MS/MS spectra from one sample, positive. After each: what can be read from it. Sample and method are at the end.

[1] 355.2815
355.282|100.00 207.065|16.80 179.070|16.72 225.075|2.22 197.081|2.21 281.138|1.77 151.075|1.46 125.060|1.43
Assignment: Tentative composition C19H40NaO4+. A better scan would help confirm this. Observed at 363 s.

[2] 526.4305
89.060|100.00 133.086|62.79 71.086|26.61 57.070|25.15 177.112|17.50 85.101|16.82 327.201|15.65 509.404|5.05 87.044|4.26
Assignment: Tentatively CCCCCCCCCCCCCOCCOCCOCCOCCOCCOCCOCCO or a related isomer (C27H56O8, [M+NH4]+). Estimated probability 0.69. Observed at 362 s.
Annotated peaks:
m/z 509.404 C27H57O8+ (loss of NH3)
m/z 327.201 C14H31O8+ (loss of C13H29N)
m/z 87.044 C4H7O2+
m/z 85.101 C6H13+
m/z 71.086 C5H11+
m/z 57.070 C4H9+
Structure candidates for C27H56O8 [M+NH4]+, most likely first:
CCCCCCCCCCCCCOCCOCCOCCOCCOCCOCCOCCO: 0.69
CC(C)CCCCCCCCCCOCCOCCOCCOCCOCCOCCOCCO: 0.04
none of these: 0.27

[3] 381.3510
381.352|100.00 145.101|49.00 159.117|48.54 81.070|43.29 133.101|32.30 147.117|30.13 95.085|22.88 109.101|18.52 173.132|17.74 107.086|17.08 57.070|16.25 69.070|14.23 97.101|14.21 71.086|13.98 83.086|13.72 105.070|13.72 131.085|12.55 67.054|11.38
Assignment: C28H45+; most likely C28H48O2 as [M+H-2H2O]+. No structure assigned. Estimated probability 0.83. Observed at 363 s.
Annotated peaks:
m/z 381.352 precursor
m/z 173.132 C13H17+
m/z 159.117 C12H15+
m/z 147.117 C11H15+
m/z 145.101 C11H13+
m/z 133.101 C10H13+
m/z 131.085 C10H11+
m/z 109.101 C8H13+
m/z 107.086 C8H11+
m/z 105.070 C8H9+
m/z 97.101 C7H13+
m/z 95.085 C7H11+
m/z 83.086 C6H11+
m/z 81.070 C6H9+
m/z 71.086 C5H11+
m/z 69.070 C5H9+
m/z 67.054 C5H7+
m/z 57.070 C4H9+

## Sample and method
Organism or sample type: Homo sapiens
Acquired on: Q Exactive
Study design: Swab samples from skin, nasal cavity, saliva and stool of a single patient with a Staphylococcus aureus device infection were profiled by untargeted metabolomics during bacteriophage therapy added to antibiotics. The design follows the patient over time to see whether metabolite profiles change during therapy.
Material: nasal cavity swab
Treatment: bacteriophage therapy with antibiotics
Clinical group: Staphylococcus aureus device infection
Method: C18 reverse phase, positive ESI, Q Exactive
Time: day 34
Extract: ethanol-water (1:1)
Data set: Bacteriophage
